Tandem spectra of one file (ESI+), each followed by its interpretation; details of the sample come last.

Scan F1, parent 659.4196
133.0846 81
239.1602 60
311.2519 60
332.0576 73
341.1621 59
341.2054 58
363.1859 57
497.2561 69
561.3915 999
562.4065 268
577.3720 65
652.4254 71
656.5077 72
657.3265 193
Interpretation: Ion formula probably C40H60NaO6+. A better scan would help confirm this. RT 359 s.
Ranked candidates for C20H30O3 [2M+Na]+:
0.29 Oxymesterone, CC12CCC(=O)C(O)=C1CCC1C2CCC2(C)C1CCC2(C)O
0.71 not listed

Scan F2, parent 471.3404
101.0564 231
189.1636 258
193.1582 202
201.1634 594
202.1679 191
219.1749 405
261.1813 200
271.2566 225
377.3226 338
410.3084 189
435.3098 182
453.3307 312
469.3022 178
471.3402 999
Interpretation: Neutral losses: H2O to 453.3307. The ion is C30H47O4+. A better scan would help confirm this. Much of the strong signal is not assigned to this ion. RT 368 s.

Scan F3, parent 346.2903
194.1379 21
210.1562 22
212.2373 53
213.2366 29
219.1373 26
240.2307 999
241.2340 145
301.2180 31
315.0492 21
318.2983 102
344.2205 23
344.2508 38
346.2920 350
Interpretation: Ion formula probably C19H40NO4+. RT 361 s.

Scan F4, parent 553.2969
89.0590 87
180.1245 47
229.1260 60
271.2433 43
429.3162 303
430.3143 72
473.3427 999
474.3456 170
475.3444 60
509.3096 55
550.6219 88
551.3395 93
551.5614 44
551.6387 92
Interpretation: Neutral losses: SO3 to 473.3427. Tentatively CCCCCCCCCCCCOCCOCCOCCOCCOCCOCCOS(=O)(=O)O or a related isomer (C24H50O10S, [M+Na]+). A better scan would help confirm this. RT 355 s.
Ranked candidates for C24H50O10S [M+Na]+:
0.60 CCCCCCCCCCCCOCCOCCOCCOCCOCCOCCOS(=O)(=O)O
0.40 not listed

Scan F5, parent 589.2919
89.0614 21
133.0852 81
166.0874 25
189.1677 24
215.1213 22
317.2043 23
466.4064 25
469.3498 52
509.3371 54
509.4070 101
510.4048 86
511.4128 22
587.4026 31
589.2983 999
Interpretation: Neutral losses: SO3 to 509.3371. By mass alone: 89.0614 C4H9O2+. Possible markers: 89.0614 (polyethylene glycol unit). RT 373 s.

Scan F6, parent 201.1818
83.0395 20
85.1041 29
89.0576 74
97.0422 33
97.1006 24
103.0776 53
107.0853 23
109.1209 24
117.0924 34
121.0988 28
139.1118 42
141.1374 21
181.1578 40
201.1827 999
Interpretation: By mass alone: 141.1374 C8H17N2+. RT 378 s.

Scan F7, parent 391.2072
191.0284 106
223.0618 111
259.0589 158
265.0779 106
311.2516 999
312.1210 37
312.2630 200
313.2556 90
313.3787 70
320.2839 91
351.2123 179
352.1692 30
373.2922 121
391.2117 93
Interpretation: Neutral losses: SO3 to 311.2516. Ion formula probably C17H36NaO6S+. A better scan would help confirm this. RT 356 s.
Ranked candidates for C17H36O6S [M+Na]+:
0.26 2-(2-tridecoxyethoxy)ethyl hydrogen sulfate, CCCCCCCCCCCCCOCCOCCOS(=O)(=O)O
0.74 not listed

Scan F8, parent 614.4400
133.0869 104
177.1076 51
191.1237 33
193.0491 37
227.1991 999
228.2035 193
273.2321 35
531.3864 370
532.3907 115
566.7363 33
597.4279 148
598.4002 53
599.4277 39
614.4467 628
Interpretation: Tentatively CCCCCCCCCCCC(=O)OCCOCCOCCOCCOCCOCCOCCOCCOCCO or a related isomer (C30H60O11, [M+NH4]+). A better scan would help confirm this. RT 381 s.
Ranked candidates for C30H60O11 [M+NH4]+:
0.64 CCCCCCCCCCCC(=O)OCCOCCOCCOCCOCCOCCOCCOCCOCCO
0.36 not listed

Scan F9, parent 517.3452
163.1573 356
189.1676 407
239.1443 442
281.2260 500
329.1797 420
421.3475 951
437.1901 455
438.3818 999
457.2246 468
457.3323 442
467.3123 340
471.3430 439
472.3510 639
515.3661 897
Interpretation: Neutral losses: CH2O2 to 471.3430. Ion formula probably C31H49O6+. A better scan would help confirm this. Much of the strong signal is not assigned to this ion. RT 367 s.

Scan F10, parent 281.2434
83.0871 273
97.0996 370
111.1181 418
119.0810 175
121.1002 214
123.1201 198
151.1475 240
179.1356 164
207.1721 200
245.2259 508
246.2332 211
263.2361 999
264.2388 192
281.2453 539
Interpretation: By mass alone: 97.0996 C7H13+. RT 367 s.

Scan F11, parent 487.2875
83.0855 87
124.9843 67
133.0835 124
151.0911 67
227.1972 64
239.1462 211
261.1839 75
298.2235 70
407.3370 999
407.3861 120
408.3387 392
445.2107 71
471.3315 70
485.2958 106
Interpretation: Ion formula probably C22H47O9S+. A better scan would help confirm this. RT 376 s.
Ranked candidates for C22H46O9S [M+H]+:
0.46 C12-alkyl-5-ethoxy-sulfate, CCCCCCCCCCCCOCCOCCOCCOCCOCCOS(=O)(=O)O
0.54 not listed

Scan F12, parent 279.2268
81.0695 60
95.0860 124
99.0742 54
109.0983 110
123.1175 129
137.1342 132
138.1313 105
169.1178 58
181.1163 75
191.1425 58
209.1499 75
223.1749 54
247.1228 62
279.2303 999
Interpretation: No confident match or formula. RT 357 s.

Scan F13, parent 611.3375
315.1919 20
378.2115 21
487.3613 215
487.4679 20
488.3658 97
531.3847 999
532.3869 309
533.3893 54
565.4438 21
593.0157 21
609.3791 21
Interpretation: Neutral losses: SO3 to 531.3847. Ion C27H56NaO11S+, likely [M+Na]+ of C27H56O11S; structure open. A better scan would help confirm this. RT 375 s.
Ranked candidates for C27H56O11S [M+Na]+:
0.42 CCCCCCCCCCCCCOCCOCCOCCOCCOCCOCCOCCOS(=O)(=O)O
0.58 not listed

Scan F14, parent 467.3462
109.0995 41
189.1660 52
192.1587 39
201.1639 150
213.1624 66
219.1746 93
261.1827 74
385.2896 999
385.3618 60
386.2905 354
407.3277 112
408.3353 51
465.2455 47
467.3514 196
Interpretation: Neutral losses: C2H4O2 to 407.3277. Ion formula probably C31H47O3+. A better scan would help confirm this. RT 370 s.
Ranked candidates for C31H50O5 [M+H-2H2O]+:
0.10 Tormentic acid methyl ester, COC(=O)C12CCC(C)C(C)(O)C1C1=CCC3C4(C)CC(O)C(O)C(C)(C)C4CCC3(C)C1(C)CC2
0.90 not listed

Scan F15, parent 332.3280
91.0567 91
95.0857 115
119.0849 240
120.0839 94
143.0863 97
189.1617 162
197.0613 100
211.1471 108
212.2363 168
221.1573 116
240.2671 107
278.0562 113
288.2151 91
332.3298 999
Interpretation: The ion is C23H42N+. A better scan would help confirm this. RT 377 s.

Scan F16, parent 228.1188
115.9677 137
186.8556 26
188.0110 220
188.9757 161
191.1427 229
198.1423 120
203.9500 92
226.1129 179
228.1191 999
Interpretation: Ion formula probably C9H19NNaO4+. This ion alone may not settle the call. RT 357 s.

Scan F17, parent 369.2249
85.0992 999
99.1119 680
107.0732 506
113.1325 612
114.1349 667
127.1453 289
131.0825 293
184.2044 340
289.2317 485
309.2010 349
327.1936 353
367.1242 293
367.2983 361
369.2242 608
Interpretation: Neutral losses: C2H4O2 to 309.2010. By mass alone: 113.1325 C8H17+, 85.0992 C6H13+. RT 355 s.

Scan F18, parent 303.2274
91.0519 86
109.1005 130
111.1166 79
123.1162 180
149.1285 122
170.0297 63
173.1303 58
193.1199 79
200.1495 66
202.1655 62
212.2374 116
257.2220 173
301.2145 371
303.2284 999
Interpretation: Neutral losses: CH2O2 to 257.2220. By mass alone: 111.1166 C8H15+. Ranked ion formulas (unconfirmed): C15H31N2O4+ (score 0.90, explains 88%). The first would be C15H30N2O4 as [M+H]+. RT 355 s.

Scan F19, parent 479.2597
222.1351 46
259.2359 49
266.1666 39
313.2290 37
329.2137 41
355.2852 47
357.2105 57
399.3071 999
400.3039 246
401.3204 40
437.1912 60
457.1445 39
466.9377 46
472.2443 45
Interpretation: [M+Na]+ of C21H44O8S; probably CCCCCCCCCCCCCOCCOCCOCCOCCOS(=O)(=O)O or a near isomer. RT 371 s.
Ranked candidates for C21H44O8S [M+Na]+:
0.72 CCCCCCCCCCCCCOCCOCCOCCOCCOS(=O)(=O)O
0.28 not listed

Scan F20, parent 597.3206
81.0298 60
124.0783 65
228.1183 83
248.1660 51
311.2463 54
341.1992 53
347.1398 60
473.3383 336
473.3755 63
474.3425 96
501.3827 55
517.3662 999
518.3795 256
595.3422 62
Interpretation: Neutral losses: SO3 to 517.3662. Tentatively CCCCCCCCCCCCOCCOCCOCCOCCOCCOCCOCCOS(=O)(=O)O or a related isomer (C26H54O11S, [M+Na]+). A better scan would help confirm this. RT 355 s.
Ranked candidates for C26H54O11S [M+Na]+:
0.51 CCCCCCCCCCCCOCCOCCOCCOCCOCCOCCOCCOS(=O)(=O)O
0.49 not listed

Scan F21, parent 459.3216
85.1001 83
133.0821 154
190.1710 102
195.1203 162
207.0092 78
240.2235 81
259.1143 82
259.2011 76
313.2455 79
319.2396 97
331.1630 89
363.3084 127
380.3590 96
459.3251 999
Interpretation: Ion formula probably C30H44NaO2+. This ion alone may not settle the call. RT 356 s.

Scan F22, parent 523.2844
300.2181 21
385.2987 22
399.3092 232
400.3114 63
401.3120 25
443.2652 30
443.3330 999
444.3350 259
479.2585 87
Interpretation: Ion formula probably C23H48NaO9S+. A better scan would help confirm this. RT 369 s.
Ranked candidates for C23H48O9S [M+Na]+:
0.33 CCCCCCCCCCCCCOCCOCCOCCOCCOCCOS(=O)(=O)O
0.67 not listed

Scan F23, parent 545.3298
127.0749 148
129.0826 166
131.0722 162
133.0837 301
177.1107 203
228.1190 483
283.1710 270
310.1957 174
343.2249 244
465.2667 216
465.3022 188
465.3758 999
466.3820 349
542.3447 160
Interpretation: Neutral losses: SO3 to 465.3758. Ion formula probably C25H53O10S+. A better scan would help confirm this. RT 375 s.

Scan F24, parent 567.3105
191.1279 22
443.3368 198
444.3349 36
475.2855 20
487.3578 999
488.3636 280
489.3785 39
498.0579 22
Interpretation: Neutral losses: SO3 to 487.3578. [M+Na]+ of C25H52O10S; probably CCCCCCCCCCCCCOCCOCCOCCOCCOCCOCCOS(=O)(=O)O or a near isomer. Likely class: Organic sulfuric acids and derivatives. RT 375 s.
Ranked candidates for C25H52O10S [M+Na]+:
0.70 CCCCCCCCCCCCCOCCOCCOCCOCCOCCOCCOS(=O)(=O)O
0.30 not listed

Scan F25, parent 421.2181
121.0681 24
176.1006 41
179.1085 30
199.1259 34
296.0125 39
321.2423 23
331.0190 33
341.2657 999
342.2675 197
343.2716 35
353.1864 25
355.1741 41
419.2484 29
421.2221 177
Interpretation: Ion formula probably C18H38NaO7S+. A better scan would help confirm this. RT 368 s.
Ranked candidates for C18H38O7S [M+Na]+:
0.33 2-[2-(2-dodecoxyethoxy)ethoxy]ethyl hydrogen sulfate, CCCCCCCCCCCCOCCOCCOCCOS(=O)(=O)O
0.67 not listed

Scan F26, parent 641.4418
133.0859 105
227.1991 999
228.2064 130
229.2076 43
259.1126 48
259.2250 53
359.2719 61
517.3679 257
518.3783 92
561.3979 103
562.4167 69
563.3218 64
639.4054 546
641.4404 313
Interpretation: [M+H]+ of C32H64O12; probably CCCCCCCCCCCC(=O)OCCOCCOCCOCCOCCOCCOCCOCCOCCOCCO or a near isomer. A better scan would help confirm this. RT 380 s.
Ranked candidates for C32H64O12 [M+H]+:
0.71 CCCCCCCCCCCC(=O)OCCOCCOCCOCCOCCOCCOCCOCCOCCOCCO
0.29 not listed

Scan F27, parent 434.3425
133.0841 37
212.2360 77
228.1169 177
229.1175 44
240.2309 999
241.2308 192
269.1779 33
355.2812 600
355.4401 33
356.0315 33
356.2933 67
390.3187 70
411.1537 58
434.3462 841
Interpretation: Ion formula probably C23H48NO6+. A better scan would help confirm this. RT 363 s.
Ranked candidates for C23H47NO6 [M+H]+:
0.15 CCCCCCCCCCCCN(C=O)CCOCCOCCOCCOCCO (in silico)
0.85 not listed

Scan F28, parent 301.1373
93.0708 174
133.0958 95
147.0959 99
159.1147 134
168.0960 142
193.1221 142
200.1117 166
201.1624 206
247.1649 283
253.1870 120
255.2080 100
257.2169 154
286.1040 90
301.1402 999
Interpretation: Ion formula probably C16H22NaO4+. This ion alone may not settle the call. RT 380 s.

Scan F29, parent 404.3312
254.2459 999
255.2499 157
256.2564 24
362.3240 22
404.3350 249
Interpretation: Ion C22H46NO5+, likely [M+H]+ of C22H45NO5; structure open. RT 364 s.
Ranked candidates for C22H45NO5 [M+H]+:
0.16 CCCCCCCCCCCCN(CCOCCOCCOCCO)C(C)=O (in silico)
0.84 not listed

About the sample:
Acquired on: maXis
Study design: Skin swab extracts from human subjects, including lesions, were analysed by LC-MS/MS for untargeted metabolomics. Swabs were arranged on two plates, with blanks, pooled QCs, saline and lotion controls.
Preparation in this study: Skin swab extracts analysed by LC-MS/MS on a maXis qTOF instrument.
Run type: pooled QC
Data set: skin swabs
